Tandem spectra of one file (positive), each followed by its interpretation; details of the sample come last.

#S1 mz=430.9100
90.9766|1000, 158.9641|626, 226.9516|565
Likely inorganic or metal-containing ion. Estimated probability 0.80. Retention time: 403 s.

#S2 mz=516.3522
57.0704|160 (C4H9+), 71.0858|267 (C5H11+), 85.1013|186 (C6H13+), 87.0442|424 (C4H7O2+), 89.0598|170,
90.9768|146, 103.0389|1000 (C4H7O3+), 121.0648|264 (C8H9O+), 131.0701|285 (C6H11O3+), 133.0861|161,
135.0804|193 (C9H11O+), 165.0917|137 (C10H13O2+), 241.1434|187 (C13H21O4+), 373.1865|162 (C18H29O8+)
Tentatively CCCCCCCCCc1ccc(OCCOCCOCCOCCOCCOCC(=O)O)cc1 or a related isomer (C27H46O8, [M+NH4]+). Estimated probability 0.51. Retention time: 403 s.
Ranked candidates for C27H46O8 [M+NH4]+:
- 0.34 CCCCCCCCCc1ccc(OCCOCCOCCOCCOCCOCC(=O)O)cc1
- 0.03 CCCCCCC(C)(C)c1ccc(OCCOCCOCCOCCOCCOCC(=O)O)cc1 (in silico)
- 0.63 other

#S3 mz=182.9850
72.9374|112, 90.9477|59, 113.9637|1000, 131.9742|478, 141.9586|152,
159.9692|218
Likely inorganic or metal-containing ion. Estimated probability 0.80. Retention time: 404 s.

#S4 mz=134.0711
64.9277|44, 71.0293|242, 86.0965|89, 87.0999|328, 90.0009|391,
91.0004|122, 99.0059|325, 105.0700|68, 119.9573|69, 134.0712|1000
Best ion formula, uncertain: C7H8N3+. May be an in-source fragment. Retention time: 405 s.

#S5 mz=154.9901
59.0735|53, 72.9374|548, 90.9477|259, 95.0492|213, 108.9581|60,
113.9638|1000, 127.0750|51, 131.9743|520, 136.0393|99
Likely inorganic or metal-containing ion. Estimated probability 0.80. Retention time: 406 s.

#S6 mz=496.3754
86.0963|103 (C5H12N+), 104.1070|1000 (C5H14NO+), 124.9997|96 (C2H6O4P+), 184.0732|377 (C5H15NO4P+), 496.3748|91 (C25H55NO6P+ precursor)
Likely the lipid LPC O-17:0 (C25H54NO6P, [M+H]+). Estimated probability 0.80. Retention time: 406 s.

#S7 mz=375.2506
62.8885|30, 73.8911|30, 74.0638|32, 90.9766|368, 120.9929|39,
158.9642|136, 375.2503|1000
Composition C21H36NaO4+; not identified further. This ion alone may not settle the call. Retention time: 408 s.

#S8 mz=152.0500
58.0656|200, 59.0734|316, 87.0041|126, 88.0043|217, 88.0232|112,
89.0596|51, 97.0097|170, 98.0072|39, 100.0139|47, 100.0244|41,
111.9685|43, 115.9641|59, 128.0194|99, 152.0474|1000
Fragments with one fitting formula: 89.0596 C4H9O2+, 58.0656 C3H8N+. Retention time: 410 s.

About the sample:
Source: Homo sapiens
Instrument: Q Exactive
Preparation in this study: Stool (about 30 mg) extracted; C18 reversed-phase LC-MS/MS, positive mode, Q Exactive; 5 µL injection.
Sample metadata: material: feces; clinical group: inflammatory bowel disease; method: C18 reversed-phase, positive mode, Q Exactive
Study: SEED - Hyperbaric
